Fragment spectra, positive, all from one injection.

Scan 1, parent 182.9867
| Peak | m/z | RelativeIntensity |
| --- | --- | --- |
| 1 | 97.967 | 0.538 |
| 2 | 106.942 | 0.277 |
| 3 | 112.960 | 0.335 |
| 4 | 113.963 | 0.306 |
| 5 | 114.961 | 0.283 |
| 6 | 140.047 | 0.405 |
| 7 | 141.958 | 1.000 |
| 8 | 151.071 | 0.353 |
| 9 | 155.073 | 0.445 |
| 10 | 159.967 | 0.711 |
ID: Reads as inorganic or metal-containing ion. A better scan would help confirm this. Estimated probability 0.70. Elutes at 184 s.

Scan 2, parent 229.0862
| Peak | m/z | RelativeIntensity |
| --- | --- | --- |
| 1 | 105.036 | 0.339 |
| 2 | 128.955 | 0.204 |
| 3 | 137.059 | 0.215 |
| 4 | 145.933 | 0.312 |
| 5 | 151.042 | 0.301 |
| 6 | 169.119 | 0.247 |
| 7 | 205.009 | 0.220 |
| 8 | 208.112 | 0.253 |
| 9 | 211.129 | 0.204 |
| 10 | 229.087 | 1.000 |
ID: The ion is C14H13O3+. A better scan would help confirm this. Some main peaks are unassigned, so the spectrum may be mixed. Elutes at 181 s.

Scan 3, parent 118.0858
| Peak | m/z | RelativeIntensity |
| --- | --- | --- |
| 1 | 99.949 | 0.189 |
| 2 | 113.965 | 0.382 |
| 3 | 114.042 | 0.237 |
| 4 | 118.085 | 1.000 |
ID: The ion is C5H12NO2+. A better scan would help confirm this. Elutes at 130 s.

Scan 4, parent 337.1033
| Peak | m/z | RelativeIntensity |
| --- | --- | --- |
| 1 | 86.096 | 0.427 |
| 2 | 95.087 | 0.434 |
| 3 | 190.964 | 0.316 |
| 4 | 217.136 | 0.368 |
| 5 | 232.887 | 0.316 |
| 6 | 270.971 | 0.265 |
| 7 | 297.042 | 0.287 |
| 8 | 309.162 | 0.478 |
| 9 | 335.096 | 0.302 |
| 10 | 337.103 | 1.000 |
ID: Not annotated. Elutes at 137 s.

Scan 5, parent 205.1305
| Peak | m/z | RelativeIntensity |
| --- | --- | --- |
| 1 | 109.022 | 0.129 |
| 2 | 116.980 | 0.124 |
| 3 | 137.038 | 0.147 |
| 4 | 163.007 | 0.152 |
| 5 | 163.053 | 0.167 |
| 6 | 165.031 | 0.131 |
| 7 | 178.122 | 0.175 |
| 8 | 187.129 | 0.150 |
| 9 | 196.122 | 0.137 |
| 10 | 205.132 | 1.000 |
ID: Tentative composition C10H18N2NaO+. A better scan would help confirm this. Elutes at 200 s.

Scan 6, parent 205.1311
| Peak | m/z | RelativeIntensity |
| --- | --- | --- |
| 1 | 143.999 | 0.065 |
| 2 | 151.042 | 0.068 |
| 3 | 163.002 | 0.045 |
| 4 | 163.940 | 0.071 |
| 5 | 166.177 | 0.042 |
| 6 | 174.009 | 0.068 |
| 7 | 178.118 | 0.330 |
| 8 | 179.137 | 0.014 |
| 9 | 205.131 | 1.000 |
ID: Tentative composition C10H18N2NaO+. A better scan would help confirm this. Elutes at 202 s.

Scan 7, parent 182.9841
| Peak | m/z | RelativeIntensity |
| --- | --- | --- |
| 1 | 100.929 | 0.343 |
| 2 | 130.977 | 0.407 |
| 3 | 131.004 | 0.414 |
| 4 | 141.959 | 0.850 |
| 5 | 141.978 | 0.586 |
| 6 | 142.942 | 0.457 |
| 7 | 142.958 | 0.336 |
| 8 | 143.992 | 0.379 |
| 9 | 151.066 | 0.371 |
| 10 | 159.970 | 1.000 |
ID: Reads as inorganic or metal-containing ion. A better scan would help confirm this. Estimated probability 0.75. Elutes at 180 s.

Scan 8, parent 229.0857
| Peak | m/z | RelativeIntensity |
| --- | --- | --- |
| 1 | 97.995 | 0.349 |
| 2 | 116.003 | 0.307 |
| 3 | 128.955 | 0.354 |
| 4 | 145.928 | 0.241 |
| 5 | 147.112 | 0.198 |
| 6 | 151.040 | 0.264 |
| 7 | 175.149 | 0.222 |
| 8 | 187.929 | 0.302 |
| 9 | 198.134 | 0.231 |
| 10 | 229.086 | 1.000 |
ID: Tentative composition C14H13O3+. A better scan would help confirm this. Some main peaks are unassigned, so the spectrum may be mixed. Elutes at 187 s.

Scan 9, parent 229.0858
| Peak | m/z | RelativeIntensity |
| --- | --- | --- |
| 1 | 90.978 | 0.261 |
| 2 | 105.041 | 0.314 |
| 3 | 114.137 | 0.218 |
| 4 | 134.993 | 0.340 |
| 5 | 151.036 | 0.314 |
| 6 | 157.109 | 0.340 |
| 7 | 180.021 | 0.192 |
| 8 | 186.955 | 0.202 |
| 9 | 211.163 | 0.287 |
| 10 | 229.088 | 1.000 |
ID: Tentative composition C14H13O3+. A better scan would help confirm this. Some main peaks are unassigned, so the spectrum may be mixed. Elutes at 169 s.

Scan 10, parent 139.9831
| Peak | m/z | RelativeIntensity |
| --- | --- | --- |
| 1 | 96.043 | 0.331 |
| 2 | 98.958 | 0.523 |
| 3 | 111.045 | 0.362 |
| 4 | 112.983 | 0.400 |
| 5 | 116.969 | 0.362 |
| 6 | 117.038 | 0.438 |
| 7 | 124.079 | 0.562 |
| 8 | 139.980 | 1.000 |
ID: Reads as inorganic or metal-containing ion. A better scan would help confirm this. Estimated probability 0.74. Elutes at 163 s.

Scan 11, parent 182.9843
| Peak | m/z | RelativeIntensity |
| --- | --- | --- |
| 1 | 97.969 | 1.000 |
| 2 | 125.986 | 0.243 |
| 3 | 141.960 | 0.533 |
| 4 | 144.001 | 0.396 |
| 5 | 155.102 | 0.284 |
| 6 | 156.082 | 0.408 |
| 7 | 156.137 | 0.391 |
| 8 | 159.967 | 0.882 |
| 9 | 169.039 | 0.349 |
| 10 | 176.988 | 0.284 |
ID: Reads as inorganic or metal-containing ion. A better scan would help confirm this. Estimated probability 0.75. Elutes at 176 s.

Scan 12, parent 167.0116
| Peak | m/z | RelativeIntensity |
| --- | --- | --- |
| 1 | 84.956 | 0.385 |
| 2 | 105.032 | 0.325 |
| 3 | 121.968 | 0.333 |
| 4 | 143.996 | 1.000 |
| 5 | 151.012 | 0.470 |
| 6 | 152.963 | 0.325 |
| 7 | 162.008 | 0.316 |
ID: Reads as inorganic or metal-containing ion. A better scan would help confirm this. Estimated probability 0.64. Elutes at 143 s.

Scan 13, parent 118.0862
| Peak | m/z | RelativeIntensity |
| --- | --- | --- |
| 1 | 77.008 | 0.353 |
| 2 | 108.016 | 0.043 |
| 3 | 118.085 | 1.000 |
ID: Tentative composition C5H12NO2+. A better scan would help confirm this. Elutes at 163 s.

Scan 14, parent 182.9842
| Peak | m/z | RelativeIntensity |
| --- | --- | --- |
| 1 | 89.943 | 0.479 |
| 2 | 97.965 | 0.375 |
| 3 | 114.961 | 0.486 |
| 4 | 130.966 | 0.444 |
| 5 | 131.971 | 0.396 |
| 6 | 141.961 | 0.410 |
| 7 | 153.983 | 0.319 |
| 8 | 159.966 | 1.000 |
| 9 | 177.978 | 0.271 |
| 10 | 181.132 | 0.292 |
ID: Reads as inorganic or metal-containing ion. A better scan would help confirm this. Estimated probability 0.73. Elutes at 165 s.

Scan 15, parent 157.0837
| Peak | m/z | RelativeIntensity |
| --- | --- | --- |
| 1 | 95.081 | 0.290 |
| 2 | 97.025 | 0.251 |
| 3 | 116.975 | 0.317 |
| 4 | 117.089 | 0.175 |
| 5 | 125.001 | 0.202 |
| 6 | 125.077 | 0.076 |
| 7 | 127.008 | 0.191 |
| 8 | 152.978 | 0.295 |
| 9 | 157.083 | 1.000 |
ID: The ion is C6H14NaO3+. This ion alone may not settle the call. Elutes at 195 s.

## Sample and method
Organism listed for the study: Homo sapiens
Acquired on: maXis
Preparation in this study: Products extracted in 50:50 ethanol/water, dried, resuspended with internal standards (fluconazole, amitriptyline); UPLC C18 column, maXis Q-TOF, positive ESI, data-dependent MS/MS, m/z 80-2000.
Method: UPLC-Q-TOF maXis positive mode
Material: personal beauty product
Project: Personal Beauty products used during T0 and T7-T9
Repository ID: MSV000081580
